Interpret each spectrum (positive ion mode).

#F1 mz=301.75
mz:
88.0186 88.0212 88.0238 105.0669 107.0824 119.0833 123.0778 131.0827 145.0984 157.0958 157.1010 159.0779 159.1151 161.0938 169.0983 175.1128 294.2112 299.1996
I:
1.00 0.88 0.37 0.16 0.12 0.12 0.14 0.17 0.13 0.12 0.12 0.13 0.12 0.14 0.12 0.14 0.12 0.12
Unknown. Retention time: 588 s.

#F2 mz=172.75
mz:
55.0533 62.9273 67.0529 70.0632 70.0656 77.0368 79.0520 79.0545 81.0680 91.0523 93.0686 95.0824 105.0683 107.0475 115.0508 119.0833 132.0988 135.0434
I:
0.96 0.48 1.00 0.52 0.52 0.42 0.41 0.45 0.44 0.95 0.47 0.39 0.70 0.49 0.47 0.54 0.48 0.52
Unassigned. Retention time: 588 s.

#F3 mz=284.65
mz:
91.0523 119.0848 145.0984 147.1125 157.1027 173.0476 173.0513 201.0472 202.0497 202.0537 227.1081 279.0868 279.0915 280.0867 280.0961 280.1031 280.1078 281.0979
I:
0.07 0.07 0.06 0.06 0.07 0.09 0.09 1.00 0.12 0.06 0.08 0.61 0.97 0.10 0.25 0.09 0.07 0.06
No annotation. Retention time: 589 s.

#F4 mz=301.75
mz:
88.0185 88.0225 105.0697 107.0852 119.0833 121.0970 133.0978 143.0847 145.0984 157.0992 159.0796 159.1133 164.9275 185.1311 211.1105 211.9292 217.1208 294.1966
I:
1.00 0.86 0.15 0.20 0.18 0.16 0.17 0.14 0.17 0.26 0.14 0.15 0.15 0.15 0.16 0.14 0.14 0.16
No annotation. Retention time: 589 s.

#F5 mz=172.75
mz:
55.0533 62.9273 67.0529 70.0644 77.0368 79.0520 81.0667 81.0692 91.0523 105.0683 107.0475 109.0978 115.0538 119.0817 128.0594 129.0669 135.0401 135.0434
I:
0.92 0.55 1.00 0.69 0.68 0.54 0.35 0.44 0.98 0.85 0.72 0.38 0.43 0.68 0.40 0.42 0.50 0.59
No confident match or formula. Retention time: 589 s.

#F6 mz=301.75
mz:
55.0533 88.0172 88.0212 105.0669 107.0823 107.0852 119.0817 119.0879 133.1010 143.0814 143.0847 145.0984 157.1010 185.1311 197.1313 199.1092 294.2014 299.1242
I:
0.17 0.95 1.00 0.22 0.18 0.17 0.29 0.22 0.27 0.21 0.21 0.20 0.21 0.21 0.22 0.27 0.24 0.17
No annotation. Retention time: 589 s.

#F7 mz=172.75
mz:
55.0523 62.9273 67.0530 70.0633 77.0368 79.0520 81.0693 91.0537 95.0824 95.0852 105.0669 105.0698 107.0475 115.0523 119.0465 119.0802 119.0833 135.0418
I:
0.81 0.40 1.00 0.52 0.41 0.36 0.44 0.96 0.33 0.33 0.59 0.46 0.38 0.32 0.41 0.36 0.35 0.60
Not annotated. Retention time: 590 s.

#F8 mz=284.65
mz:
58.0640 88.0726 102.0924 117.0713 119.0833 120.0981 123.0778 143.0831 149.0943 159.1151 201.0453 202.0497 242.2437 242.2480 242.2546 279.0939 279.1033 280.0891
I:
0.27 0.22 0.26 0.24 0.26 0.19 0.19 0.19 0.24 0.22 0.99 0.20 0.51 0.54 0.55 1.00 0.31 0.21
Unassigned. Retention time: 590 s.

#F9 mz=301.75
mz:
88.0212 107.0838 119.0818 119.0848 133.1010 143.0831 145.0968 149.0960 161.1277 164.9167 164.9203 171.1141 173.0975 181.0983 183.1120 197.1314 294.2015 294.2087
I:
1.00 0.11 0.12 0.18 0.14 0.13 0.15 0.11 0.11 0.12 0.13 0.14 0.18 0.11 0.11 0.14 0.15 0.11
No annotation. Retention time: 590 s.

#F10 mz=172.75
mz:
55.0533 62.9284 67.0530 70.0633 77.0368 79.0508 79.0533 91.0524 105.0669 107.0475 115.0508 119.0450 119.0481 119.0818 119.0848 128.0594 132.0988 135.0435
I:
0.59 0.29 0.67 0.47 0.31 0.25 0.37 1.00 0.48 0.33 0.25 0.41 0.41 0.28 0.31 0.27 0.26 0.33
Unknown. Retention time: 591 s.

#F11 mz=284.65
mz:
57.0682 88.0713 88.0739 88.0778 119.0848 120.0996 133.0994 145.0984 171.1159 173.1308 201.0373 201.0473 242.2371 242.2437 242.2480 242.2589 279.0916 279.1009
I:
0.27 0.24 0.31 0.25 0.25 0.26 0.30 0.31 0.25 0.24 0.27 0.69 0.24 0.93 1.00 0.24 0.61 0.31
Unknown. Retention time: 591 s.

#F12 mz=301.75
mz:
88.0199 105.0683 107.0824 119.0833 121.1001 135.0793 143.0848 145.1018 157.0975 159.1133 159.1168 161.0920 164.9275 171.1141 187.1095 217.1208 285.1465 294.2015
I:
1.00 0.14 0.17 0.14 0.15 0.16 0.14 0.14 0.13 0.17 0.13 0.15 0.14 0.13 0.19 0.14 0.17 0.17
Unassigned. Retention time: 591 s.

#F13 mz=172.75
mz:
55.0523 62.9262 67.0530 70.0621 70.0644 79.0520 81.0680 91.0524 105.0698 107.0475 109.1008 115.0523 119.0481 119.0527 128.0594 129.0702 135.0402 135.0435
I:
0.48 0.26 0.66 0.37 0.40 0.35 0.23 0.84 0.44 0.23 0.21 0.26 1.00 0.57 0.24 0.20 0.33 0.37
No annotation. Retention time: 591 s.

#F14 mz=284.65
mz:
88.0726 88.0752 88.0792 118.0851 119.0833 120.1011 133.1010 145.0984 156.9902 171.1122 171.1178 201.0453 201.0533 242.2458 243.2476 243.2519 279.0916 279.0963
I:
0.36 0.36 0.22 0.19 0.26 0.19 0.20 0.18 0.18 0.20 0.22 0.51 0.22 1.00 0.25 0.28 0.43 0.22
Unknown. Retention time: 591 s.

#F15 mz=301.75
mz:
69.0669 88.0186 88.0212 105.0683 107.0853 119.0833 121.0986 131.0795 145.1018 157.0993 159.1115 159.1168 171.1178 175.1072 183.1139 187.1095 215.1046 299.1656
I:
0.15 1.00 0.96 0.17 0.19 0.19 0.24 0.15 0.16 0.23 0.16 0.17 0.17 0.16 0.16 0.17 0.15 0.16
Unknown. Retention time: 591 s.

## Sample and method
Organism listed for the study: Water
Preparation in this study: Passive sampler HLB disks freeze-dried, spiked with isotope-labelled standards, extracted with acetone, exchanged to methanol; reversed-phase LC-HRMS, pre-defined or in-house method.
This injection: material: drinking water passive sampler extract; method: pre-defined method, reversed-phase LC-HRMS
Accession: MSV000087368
